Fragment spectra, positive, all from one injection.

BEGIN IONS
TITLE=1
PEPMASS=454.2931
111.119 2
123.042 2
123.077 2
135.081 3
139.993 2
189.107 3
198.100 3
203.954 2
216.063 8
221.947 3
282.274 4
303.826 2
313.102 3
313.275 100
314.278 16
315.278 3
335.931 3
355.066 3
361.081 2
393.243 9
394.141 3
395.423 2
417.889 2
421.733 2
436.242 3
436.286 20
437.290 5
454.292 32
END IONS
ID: Ion formula C21H45NO7P+; adduct and structure open. This scan alone may not settle the call. Retention 4.3 min.

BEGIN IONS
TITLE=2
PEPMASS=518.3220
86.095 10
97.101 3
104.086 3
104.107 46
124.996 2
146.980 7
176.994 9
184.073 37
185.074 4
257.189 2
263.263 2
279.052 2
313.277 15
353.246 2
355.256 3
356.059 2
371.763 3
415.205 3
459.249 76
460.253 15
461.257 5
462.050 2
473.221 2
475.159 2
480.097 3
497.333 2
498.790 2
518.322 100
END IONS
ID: Ion formula C24H50NNaO7P+; adduct and structure open. This scan alone may not settle the call. Retention 4.3 min.

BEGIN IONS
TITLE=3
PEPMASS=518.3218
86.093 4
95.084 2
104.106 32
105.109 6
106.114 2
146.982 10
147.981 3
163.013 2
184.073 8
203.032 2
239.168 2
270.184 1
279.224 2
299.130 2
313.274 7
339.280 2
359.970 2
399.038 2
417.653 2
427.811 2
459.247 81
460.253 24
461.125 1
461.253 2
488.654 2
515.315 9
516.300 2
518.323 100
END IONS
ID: Mass differences fit C3H9N to 459.247. By mass alone: 104.106 C5H14NO+. Commonly read as 104.106 (choline), though other structures fit. No formula scored well. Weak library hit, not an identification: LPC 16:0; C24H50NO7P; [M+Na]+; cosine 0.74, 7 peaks. Retention 4.3 min.

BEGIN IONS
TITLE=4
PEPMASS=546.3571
98.065 2
104.013 3
104.106 22 C5H14NO+
124.995 2
135.118 3
184.073 67 C5H15NO4P+
185.076 9
186.084 4
307.226 3
330.950 2
350.161 2
358.093 2
363.285 3
374.866 2
393.245 3
444.890 2
485.245 4
488.190 2
507.251 3
507.307 2
520.073 2
520.740 2
525.118 2
528.347 8
529.346 8
543.342 2
544.333 5
546.355 100 C28H53NO7P+ (precursor)
END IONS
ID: Ion formula C28H53NO7P+; adduct and structure open. This scan alone may not settle the call. (p = 0.92). Retention 4.4 min.

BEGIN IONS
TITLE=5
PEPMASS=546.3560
103.937 7
104.106 45 C5H14NO+
121.057 6
124.996 6
146.982 11
184.073 84 C5H15NO4P+
185.076 10
196.004 6
197.093 6 C7H18O4P+
219.213 6
219.880 5
224.164 6 C13H22NO2+
240.033 7
252.105 7
255.241 6
318.138 5
339.287 9 C21H39O3+
380.013 6
426.054 7
443.092 5
462.897 5
483.058 5
486.271 5
502.726 5
507.242 6
528.347 16
544.336 25
546.356 100 C28H53NO7P+ (precursor)
END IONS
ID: Probably LPC 20:3, C28H52NO7P, as [M+H]+. (p = 0.74). Retention 4.4 min.

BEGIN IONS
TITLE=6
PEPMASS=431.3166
97.063 11 C6H9O+
109.098 6
121.064 6 C8H9O+
125.059 7 C7H9O2+
125.098 7
125.132 7 C9H17+
137.131 6
159.123 5
163.109 8
210.169 8
215.143 10 C15H19O+
230.161 5
238.185 5
285.110 6
287.200 5 C19H27O2+
317.249 6
320.230 5
337.255 7
362.888 5
367.301 22
368.289 5
377.284 11 C27H37O+
395.294 75 C27H39O2+
396.304 22
412.281 12
413.303 32 C27H41O3+
414.196 5
431.315 100 C27H43O4+ (precursor)
END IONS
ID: Tentative composition C27H43O4+. (p = 0.80). Retention 4.4 min.

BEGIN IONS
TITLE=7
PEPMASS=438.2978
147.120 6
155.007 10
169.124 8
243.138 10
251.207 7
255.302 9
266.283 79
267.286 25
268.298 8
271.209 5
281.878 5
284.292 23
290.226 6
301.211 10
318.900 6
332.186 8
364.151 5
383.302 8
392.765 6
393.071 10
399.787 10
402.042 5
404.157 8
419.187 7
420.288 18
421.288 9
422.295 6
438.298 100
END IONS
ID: A weak lead: LPE O-16:1, C21H44NO6P, [M+H]+. Retention 4.4 min.

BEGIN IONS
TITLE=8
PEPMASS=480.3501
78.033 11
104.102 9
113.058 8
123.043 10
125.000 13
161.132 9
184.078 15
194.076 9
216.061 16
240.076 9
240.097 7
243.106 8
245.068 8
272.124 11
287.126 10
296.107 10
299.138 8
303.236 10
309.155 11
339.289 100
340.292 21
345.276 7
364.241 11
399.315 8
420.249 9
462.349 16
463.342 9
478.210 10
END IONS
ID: By mass alone: 161.132 C12H17+, 78.033 C5H4N+. No formula scored well. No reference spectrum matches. Retention 4.5 min.

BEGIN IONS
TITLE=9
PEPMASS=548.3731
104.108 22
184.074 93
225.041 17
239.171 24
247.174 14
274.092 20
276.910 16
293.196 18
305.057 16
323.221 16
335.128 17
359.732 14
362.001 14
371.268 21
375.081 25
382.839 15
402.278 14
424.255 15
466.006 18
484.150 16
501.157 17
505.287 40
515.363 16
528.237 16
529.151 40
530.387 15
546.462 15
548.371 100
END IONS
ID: Tentative composition C28H55NO7P+. This scan alone may not settle the call. Retention 4.5 min.

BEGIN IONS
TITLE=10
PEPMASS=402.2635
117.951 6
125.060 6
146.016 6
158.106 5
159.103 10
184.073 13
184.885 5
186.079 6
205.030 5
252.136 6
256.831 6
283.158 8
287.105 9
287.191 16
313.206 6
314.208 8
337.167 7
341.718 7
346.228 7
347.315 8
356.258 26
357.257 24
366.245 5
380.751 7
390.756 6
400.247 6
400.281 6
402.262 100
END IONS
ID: Mass differences fit CH2O2 to 356.258. No formula scored well. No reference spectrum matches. Retention 4.6 min.

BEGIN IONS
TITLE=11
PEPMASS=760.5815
115.088 3
137.041 3
151.146 3
184.074 100 C12H10NO+
185.075 5
314.141 3
367.248 3
421.044 2
448.287 3
492.239 3
513.892 4
520.293 2
572.971 3
578.895 2
613.314 4
636.333 3
651.984 3
655.264 3
663.495 2
668.837 2
671.554 3
676.923 3
708.661 2
740.609 3
754.318 6
757.556 6
758.569 15
760.586 26 C42H83NO8P+ (precursor)
END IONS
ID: Probably PC 34:1, C42H82NO8P, as [M+H]+. (p = 0.74). Retention 4.6 min.

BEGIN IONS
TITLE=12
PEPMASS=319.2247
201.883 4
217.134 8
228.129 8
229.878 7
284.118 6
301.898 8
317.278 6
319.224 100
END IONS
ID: Tentative composition C18H32NaO3+. This scan alone may not settle the call. Retention 4.6 min.

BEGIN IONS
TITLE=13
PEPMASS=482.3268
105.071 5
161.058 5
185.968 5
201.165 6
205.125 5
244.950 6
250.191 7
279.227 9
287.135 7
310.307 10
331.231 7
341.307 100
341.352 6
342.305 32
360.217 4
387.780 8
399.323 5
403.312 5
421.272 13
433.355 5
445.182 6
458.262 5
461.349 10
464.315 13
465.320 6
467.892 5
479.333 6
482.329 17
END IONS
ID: Mass differences fit H2O to 464.315, C2H8NO4P to 341.307. No formula scored well. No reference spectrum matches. Retention 4.6 min.

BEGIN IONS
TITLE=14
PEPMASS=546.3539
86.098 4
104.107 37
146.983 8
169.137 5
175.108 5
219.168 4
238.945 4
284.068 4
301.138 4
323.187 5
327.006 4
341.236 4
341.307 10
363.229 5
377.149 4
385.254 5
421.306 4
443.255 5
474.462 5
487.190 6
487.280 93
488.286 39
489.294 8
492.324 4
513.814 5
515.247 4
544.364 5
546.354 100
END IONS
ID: Mass differences fit C3H9N to 487.280. By mass alone: 104.107 C5H14NO+. Commonly read as 104.107 (choline), though other structures fit. Ranked ion formulas (unconfirmed): C30H48N3O6+ 0.11. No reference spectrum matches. Retention 4.7 min.

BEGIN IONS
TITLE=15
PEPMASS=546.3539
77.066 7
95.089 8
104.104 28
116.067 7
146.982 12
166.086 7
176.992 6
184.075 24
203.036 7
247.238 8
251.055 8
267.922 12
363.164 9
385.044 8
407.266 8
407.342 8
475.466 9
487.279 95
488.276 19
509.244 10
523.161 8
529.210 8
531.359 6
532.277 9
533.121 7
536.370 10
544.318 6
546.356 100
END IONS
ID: Mass differences fit C3H9N to 487.279. By mass alone: 166.086 C9H12NO2+. No formula scored well. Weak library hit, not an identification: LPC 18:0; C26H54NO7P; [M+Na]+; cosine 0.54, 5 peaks. Retention 4.7 min.

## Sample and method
Source: Homo sapiens
Instrument: maXis
Study: DrugMetabolism
Keywords: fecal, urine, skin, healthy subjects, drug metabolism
